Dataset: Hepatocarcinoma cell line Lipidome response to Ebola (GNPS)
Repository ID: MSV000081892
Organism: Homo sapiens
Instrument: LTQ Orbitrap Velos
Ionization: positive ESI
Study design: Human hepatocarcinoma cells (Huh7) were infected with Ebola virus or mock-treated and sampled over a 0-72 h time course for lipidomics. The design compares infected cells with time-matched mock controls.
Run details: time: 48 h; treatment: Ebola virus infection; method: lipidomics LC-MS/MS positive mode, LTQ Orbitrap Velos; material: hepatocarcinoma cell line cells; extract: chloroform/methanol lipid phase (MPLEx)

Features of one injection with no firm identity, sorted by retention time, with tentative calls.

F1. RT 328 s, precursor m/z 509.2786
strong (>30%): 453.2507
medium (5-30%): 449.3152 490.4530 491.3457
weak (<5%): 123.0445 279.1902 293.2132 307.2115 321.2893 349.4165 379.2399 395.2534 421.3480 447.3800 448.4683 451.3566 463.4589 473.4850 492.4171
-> Ion formula C29H43NaO4P+; adduct and structure open. Another ion of the same compound would help confirm this.

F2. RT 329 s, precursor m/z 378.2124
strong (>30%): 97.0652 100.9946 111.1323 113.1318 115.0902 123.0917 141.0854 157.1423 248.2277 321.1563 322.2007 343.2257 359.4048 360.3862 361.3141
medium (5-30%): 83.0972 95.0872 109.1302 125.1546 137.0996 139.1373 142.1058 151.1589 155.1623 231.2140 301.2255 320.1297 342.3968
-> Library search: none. No confident formula. Fragments with one fitting formula: 123.0917 C7H11N2+, 97.0652 C6H9O+.

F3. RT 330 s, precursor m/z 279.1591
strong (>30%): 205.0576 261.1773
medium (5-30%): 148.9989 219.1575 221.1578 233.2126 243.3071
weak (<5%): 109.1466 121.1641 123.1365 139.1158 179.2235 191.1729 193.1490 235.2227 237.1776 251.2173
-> Tentative composition C16H23O4+. This scan alone may not settle the call. Much of the strong signal is not assigned to this ion.

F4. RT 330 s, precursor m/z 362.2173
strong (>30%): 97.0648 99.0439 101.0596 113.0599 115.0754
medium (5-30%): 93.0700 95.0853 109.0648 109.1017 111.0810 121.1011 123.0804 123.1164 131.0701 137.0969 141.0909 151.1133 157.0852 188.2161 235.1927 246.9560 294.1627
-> Likely formula C17H28O7 ([M+NH4]+, ion C17H32NO7+).

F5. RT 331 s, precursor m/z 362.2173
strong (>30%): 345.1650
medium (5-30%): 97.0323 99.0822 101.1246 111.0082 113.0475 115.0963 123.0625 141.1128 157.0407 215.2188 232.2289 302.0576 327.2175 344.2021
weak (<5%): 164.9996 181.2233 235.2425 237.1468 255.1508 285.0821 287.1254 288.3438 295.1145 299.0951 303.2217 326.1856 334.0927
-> Ion formula C17H32NO7+; adduct and structure open. This scan alone may not settle the call. Much of the strong signal is not assigned to this ion.

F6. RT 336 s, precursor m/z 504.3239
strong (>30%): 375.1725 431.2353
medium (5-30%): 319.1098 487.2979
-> Tentative composition C29H47NO4P+.
Candidates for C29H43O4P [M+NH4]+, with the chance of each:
  CC(C)(C)c1cc2c(c(C(C)(C)C)c1)OP(=O)(O)Oc1c(cc(C(C)(C)C)cc1C(C)(C)C)C2, p=47%
  something else, p=53%

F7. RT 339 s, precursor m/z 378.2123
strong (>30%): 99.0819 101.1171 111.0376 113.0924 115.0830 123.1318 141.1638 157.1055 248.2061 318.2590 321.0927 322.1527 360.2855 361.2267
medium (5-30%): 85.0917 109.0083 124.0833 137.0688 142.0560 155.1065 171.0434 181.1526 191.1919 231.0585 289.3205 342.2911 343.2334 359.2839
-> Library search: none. No confident formula. Fragments with one fitting formula: 155.1065 C9H15O2+, 141.1638 C10H21+.

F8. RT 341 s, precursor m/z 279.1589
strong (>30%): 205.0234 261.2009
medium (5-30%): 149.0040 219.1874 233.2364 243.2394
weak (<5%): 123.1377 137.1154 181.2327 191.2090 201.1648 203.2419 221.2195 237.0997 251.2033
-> Tentative composition C16H23O4+. This scan alone may not settle the call. Much of the strong signal is not assigned to this ion.

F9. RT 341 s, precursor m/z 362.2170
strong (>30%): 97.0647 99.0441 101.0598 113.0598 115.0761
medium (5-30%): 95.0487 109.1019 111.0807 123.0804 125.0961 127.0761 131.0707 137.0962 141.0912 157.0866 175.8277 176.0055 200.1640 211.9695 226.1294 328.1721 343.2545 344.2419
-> Likely formula C17H28O7 ([M+NH4]+, ion C17H32NO7+).

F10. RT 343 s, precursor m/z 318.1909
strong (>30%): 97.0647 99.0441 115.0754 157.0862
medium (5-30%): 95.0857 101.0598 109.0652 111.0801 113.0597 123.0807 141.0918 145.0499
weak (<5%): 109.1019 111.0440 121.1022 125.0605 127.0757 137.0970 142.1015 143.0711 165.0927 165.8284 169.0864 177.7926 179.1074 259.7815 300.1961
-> Likely formula C15H24O6 ([M+NH4]+, ion C15H28NO6+).
Candidates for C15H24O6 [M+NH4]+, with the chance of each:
  CC=COC1C(C2COC(C)(C)O2)OC2OC(C)(C)OC21, p=11%
  something else, p=89%

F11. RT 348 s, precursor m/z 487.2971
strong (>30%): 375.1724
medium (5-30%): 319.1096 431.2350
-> Tentatively CC(C)(C)c1cc2c(c(C(C)(C)C)c1)OP(=O)(O)Oc1c(cc(C(C)(C)C)cc1C(C)(C)C)C2 (C29H43O4P, [M+H]+). Class: Organic phosphoric acids and derivatives.
Candidates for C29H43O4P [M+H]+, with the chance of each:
  CC(C)(C)c1cc2c(c(C(C)(C)C)c1)OP(=O)(O)Oc1c(cc(C(C)(C)C)cc1C(C)(C)C)C2, p=54%
  CC(C)(C)c1ccc2c(C(C)(C)C)c1Cc1c(C(C)(C)C)ccc(c1C(C)(C)C)OP(=O)(O)O2, p=4%
  COP1(=O)Oc2c(cc(C(C)(C)C)cc2C(C)(C)C)-c2cc(C(C)(C)C)cc(C(C)(C)C)c2O1, p=4%
  CC(C)(C)c1cc2c(c(C(C)(C)C)c1)Cc1c(cc(C(C)(C)C)cc1C(C)(C)C)OP(=O)(O)O2, p=4%
  something else, p=34%

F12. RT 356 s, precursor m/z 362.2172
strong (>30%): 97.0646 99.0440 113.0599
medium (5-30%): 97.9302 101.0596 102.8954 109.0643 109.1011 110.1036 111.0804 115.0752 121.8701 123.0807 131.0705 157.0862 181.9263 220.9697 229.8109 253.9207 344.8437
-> Likely formula C17H28O7 ([M+NH4]+, ion C17H32NO7+).

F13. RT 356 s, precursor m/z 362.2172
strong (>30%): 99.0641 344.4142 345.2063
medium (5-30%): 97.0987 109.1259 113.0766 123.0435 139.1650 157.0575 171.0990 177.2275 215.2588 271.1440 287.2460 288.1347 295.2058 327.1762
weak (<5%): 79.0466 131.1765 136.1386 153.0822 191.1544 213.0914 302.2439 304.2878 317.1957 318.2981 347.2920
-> Ion formula C17H32NO7+; adduct and structure open. This scan alone may not settle the call. Much of the strong signal is not assigned to this ion.

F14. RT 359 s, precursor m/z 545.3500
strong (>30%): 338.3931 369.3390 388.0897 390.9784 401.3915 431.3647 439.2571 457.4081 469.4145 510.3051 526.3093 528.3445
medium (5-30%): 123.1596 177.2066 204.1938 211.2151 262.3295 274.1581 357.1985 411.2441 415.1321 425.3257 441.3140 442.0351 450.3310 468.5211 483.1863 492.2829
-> Tentative composition C31H50N2O4P+. Another ion of the same compound would help confirm this.

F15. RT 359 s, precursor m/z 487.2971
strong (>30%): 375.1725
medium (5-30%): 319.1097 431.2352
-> Tentatively CC(C)(C)c1cc2c(c(C(C)(C)C)c1)OP(=O)(O)Oc1c(cc(C(C)(C)C)cc1C(C)(C)C)C2 (C29H43O4P, [M+H]+). Class: Organic phosphoric acids and derivatives.
Candidates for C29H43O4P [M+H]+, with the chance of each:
  CC(C)(C)c1cc2c(c(C(C)(C)C)c1)OP(=O)(O)Oc1c(cc(C(C)(C)C)cc1C(C)(C)C)C2, p=54%
  CC(C)(C)c1ccc2c(C(C)(C)C)c1Cc1c(C(C)(C)C)ccc(c1C(C)(C)C)OP(=O)(O)O2, p=4%
  COP1(=O)Oc2c(cc(C(C)(C)C)cc2C(C)(C)C)-c2cc(C(C)(C)C)cc(C(C)(C)C)c2O1, p=4%
  CC(C)(C)c1cc2c(c(C(C)(C)C)c1)Cc1c(cc(C(C)(C)C)cc1C(C)(C)C)OP(=O)(O)O2, p=4%
  something else, p=34%

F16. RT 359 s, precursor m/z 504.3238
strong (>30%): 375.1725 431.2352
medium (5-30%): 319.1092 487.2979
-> Tentative composition C29H47NO4P+.
Candidates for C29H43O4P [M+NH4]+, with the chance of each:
  CC(C)(C)c1cc2c(c(C(C)(C)C)c1)OP(=O)(O)Oc1c(cc(C(C)(C)C)cc1C(C)(C)C)C2, p=47%
  something else, p=53%

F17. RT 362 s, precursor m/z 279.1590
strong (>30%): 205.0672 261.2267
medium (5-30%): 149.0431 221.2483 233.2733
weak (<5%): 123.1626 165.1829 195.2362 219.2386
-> Ion formula C16H23O4+; adduct and structure open. This scan alone may not settle the call. Much of the strong signal is not assigned to this ion.

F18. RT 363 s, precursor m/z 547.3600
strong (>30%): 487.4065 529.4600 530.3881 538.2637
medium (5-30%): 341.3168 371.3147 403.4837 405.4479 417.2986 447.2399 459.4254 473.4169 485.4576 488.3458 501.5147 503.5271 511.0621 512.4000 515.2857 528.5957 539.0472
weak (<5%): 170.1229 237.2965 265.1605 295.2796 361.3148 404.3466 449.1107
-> Tentative composition C30H52NaO7+. This scan alone may not settle the call. Much of the strong signal is not assigned to this ion.

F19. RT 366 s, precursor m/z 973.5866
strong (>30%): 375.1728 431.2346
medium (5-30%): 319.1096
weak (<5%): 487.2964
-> Tentative composition C58H87O8P2+.
Candidates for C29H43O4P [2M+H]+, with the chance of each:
  CC(C)(C)c1cc2c(c(C(C)(C)C)c1)OP(=O)(O)Oc1c(cc(C(C)(C)C)cc1C(C)(C)C)C2, p=30%
  something else, p=70%
